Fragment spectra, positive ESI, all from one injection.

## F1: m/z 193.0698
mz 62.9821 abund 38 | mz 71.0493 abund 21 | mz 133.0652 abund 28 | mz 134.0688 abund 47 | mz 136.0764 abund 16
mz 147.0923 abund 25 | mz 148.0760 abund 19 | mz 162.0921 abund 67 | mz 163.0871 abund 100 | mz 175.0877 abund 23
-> By mass alone: 71.0493 C4H7O+. Observed at 487 s.

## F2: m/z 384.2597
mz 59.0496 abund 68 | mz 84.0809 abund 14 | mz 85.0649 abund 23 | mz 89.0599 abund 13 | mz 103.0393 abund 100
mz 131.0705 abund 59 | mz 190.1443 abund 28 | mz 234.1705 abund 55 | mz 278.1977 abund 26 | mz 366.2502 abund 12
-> Best ion formula, uncertain: C17H38NO8+. A better scan would help confirm this. Observed at 471 s.
Annotated peaks: m/z 59.0496 C3H7O+; m/z 85.0649 C5H9O+; m/z 89.0599 C4H9O2+; m/z 103.0393 C4H7O3+; m/z 131.0705 C6H11O3+; m/z 190.1443 C9H20NO3+ (C8H18O5 lost); m/z 234.1705 C11H24NO4+ (C6H14O4 lost); m/z 278.1977 C13H28NO5+ (C4H10O3 lost); m/z 366.2502 C17H36NO7+ (H2O lost)

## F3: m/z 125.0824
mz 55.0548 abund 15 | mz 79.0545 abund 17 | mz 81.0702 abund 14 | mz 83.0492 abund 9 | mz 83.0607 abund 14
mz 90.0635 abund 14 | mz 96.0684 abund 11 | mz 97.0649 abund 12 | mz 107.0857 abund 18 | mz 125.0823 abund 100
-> Best ion formula, uncertain: C5H9N4+. The call may need more than this one scan. Observed at 500 s.

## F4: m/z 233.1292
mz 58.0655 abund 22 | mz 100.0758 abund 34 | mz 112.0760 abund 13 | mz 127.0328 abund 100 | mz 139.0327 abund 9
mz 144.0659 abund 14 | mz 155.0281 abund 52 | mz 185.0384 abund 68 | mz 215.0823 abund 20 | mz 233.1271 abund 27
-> By mass alone: 112.0760 C6H10NO+, 100.0758 C5H10NO+, 58.0655 C3H8N+. Observed at 459 s.

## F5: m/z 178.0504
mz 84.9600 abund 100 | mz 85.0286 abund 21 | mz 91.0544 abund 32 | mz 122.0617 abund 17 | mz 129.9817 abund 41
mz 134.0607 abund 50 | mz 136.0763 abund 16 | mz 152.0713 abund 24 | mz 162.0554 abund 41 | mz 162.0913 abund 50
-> Likely calcium adduct ion: CaC3H12N3O3+. Observed at 448 s.

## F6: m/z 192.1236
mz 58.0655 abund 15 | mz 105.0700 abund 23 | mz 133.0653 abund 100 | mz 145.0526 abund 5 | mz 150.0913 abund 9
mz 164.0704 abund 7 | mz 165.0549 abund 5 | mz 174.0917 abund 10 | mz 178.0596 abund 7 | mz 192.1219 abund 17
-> Best ion formula, uncertain: C8H18NO4+. The call may need more than this one scan. Observed at 631 s.

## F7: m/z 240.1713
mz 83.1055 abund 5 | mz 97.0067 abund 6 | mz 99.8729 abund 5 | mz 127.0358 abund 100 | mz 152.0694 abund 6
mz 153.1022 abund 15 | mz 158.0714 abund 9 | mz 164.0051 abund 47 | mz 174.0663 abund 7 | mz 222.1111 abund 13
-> Unknown. Observed at 520 s.

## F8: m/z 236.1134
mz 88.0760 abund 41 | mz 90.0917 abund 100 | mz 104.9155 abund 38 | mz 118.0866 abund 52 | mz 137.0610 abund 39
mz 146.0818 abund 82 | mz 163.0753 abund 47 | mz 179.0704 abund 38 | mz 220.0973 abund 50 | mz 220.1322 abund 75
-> Best ion formula, uncertain: C9H18NO6+. Much of the strong signal is not assigned to this ion. Observed at 599 s.

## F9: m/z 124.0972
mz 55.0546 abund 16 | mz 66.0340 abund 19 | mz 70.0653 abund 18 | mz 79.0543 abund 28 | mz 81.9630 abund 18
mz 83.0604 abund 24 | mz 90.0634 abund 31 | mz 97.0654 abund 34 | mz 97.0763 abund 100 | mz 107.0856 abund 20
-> Neutral losses: 3 H2O to 70.0653. Observed at 454 s.

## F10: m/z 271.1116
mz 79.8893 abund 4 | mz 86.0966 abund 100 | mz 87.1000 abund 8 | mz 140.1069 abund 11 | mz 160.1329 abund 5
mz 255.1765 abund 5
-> Best ion formula, uncertain: C12H19N2O3S+. Observed at 527 s.
Annotated peaks: m/z 86.0966 C5H12N+ (C7H7NO3S lost); m/z 140.1069 C8H14NO+ (C4H5NO2S lost)

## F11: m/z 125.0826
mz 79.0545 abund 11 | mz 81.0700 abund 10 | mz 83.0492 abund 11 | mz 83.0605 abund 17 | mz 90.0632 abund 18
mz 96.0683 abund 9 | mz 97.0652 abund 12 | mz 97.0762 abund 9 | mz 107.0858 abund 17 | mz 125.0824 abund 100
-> Best ion formula, uncertain: C5H9N4+. The call may need more than this one scan. Observed at 465 s.

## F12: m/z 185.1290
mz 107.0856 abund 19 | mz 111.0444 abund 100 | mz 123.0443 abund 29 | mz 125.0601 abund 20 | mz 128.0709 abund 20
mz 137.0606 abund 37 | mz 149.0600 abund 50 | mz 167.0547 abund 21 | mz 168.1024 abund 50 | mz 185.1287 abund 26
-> Best ion formula, uncertain: C9H17N2O2+. Observed at 514 s.
Annotated peaks: m/z 107.0856 C8H11+ (CH6N2O2 lost); m/z 111.0444 C6H7O2+ (C3H10N2 lost); m/z 125.0601 C7H9O2+ (C2H8N2 lost); m/z 128.0709 C6H10NO2+ (C3H7N lost); m/z 168.1024 C9H14NO2+ (NH3 lost); m/z 185.1287 C9H17N2O2+ precursor

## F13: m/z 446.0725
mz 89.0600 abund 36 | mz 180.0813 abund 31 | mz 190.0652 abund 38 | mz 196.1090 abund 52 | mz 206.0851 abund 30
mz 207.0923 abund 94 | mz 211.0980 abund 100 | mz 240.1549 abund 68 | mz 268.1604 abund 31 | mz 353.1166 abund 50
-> By mass alone: 89.0600 C4H9O2+. Often a marker: 89.0600 (polyethylene glycol unit); isomers are possible. Observed at 643 s.

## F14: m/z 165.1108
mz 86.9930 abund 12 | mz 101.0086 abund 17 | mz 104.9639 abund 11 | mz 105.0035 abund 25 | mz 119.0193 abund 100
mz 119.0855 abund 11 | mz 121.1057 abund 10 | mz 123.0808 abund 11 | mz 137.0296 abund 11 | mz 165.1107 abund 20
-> Unknown. Observed at 523 s.

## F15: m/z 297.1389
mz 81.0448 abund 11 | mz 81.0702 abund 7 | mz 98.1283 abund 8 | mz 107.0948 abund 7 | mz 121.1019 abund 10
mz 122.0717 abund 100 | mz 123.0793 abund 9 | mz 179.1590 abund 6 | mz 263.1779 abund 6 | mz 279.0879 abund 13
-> Candidate ion formulas, none certain: C13H21N4O2S+, score 0.38. By mass alone: 122.0717 C6H8N3+, 121.1019 C9H13+, 81.0702 C6H9+, 81.0448 C4H5N2+. Observed at 625 s.

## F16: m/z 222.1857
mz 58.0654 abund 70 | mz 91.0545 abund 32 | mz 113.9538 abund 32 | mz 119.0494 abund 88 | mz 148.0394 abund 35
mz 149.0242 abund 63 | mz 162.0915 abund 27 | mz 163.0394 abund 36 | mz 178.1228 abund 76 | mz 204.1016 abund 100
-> Likely formula C14H23NO ([M+H]+, ion C14H24NO+). Observed at 614 s.

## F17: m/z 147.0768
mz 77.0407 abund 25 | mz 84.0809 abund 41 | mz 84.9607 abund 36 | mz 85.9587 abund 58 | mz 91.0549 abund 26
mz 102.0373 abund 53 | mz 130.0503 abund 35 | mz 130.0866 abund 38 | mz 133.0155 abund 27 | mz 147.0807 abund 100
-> Best ion formula, uncertain: C5H11N2O3+. Observed at 440 s.

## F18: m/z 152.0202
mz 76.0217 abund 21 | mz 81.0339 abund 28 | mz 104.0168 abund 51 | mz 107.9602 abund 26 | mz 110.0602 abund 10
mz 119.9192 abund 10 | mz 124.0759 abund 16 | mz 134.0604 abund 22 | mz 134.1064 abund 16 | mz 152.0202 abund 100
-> Neutral losses: CH4S to 104.0168. Observed at 546 s.

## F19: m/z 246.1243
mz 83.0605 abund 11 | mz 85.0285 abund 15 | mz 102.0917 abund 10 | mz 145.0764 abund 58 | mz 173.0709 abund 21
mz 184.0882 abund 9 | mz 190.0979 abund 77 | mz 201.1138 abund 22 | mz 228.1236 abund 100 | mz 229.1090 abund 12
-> By mass alone: 145.0764 C9H9N2+, 102.0917 C5H12NO+, 85.0285 C4H5O2+, 83.0605 C4H7N2+. Observed at 447 s.

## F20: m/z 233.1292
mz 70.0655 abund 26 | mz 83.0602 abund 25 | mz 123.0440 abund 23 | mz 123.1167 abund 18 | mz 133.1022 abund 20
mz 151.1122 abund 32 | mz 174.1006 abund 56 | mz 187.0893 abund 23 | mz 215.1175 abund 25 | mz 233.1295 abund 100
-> Best ion formula, uncertain: C13H17N2O2+. A better scan would help confirm this. Observed at 587 s.
Annotated peaks: m/z 70.0655 C4H8N+ (C9H9NO2 lost); m/z 83.0602 C4H7N2+ (C9H10O2 lost); m/z 123.0440 C7H7O2+ (C6H10N2 lost); m/z 123.1167 C9H15+ (C4H2N2O2 lost); m/z 133.1022 C10H13+ (C3H4N2O2 lost); m/z 151.1122 C10H15O+ (C3H2N2O lost); m/z 233.1295 C13H17N2O2+ precursor

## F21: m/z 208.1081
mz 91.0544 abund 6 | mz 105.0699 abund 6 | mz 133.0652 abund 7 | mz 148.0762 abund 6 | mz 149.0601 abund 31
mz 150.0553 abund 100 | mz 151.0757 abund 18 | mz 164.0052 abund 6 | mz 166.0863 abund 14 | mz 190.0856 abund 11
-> Candidate ion formulas, none certain: C10H14N3O2+, score 0.69. Assuming C10H14N3O2+: fragment formulas: 166.0863 C9H12NO2+, 151.0757 C9H11O2+, 150.0553 C8H8NO2+, 149.0601 C9H9O2+, 148.0762 C9H10NO+, 133.0652 C9H9O+, 105.0699 C8H9+, 91.0544 C7H7+. Observed at 450 s.

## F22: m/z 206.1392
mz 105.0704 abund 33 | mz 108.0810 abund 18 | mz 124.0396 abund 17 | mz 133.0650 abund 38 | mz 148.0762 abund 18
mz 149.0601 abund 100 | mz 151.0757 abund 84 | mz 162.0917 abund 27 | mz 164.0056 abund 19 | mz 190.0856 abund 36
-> Not annotated. Observed at 500 s.

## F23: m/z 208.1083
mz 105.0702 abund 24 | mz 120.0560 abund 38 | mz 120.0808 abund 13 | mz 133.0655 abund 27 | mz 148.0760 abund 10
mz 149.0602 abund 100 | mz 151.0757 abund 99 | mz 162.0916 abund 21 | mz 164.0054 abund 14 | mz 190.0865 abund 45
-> By mass alone: 162.0916 C10H12NO+, 151.0757 C9H11O2+, 120.0808 C8H10N+, 120.0560 C6H6N3+, 105.0702 C8H9+. Observed at 491 s.

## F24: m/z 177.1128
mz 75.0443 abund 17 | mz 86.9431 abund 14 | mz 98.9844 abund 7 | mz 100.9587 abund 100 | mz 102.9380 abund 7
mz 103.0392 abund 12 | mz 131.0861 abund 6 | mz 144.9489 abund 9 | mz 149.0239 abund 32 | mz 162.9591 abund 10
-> Best ion formula, uncertain: C8H17O4+. The call may need more than this one scan. Much of the strong signal is not assigned to this ion. Observed at 590 s.

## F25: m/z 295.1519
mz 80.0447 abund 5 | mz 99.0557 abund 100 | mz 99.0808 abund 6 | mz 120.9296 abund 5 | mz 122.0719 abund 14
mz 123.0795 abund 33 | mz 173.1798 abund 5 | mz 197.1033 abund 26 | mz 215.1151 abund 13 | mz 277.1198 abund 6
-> Candidate ion formulas, none certain: C12H19N6O3+, score 0.30. By mass alone: 122.0719 C6H8N3+, 99.0808 C6H11O+, 99.0557 C4H7N2O+. Observed at 447 s.

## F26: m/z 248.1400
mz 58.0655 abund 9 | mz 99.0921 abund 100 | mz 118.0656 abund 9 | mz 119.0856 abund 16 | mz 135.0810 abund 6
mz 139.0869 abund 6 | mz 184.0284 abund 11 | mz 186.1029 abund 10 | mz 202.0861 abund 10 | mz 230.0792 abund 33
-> By mass alone: 139.0869 C7H11N2O+, 135.0810 C9H11O+, 119.0856 C9H11+, 118.0656 C8H8N+, 99.0921 C5H11N2+, 58.0655 C3H8N+. Observed at 571 s.

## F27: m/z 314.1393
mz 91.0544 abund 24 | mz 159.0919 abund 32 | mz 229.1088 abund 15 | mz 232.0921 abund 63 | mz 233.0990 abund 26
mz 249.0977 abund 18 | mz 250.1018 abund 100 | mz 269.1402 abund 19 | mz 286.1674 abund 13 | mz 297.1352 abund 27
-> By mass alone: 159.0919 C10H11N2+, 91.0544 C7H7+. Often a marker: 159.0919 (tryptophan immonium), 91.0544 (benzyl or tropylium); isomers are possible. Observed at 528 s.

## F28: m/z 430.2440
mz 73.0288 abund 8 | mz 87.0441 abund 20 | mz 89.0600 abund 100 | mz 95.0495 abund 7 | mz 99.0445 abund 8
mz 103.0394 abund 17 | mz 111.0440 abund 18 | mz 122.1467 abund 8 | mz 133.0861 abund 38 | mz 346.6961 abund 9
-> Candidate ion formulas, none certain: C21H36NO8+, score 0.39. By mass alone: 133.0861 C6H13O3+, 111.0440 C6H7O2+, 103.0394 C4H7O3+, 99.0445 C5H7O2+, 95.0495 C6H7O+, 89.0600 C4H9O2+, 87.0441 C4H7O2+, 73.0288 C3H5O2+. Often a marker: 133.0861 (polyethylene glycol unit), 89.0600 (polyethylene glycol unit); isomers are possible. Observed at 646 s.

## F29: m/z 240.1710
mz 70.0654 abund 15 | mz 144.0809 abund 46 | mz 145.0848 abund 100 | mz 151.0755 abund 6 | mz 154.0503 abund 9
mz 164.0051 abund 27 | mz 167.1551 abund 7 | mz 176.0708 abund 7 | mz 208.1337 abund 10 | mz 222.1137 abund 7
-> Candidate ion formulas, none certain: C12H22N3O2+, score 0.41. By mass alone: 167.1551 C10H19N2+, 70.0654 C4H8N+. Observed at 635 s.

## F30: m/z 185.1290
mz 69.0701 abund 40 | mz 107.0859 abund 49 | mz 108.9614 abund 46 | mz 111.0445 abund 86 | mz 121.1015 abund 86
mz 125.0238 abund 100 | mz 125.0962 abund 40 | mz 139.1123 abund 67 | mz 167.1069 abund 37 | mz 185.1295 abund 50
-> Best ion formula, uncertain: C9H17N2O2+. The call may need more than this one scan. Observed at 632 s.

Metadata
Instrument: Q Exactive
Preparation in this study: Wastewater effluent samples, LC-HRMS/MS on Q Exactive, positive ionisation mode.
Sample: method: positive mode LC-MS/MS Q Exactive; material: wastewater effluent
Project: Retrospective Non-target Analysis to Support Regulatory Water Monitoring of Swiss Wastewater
Tags: wastewater, wastewater effluent
MassIVE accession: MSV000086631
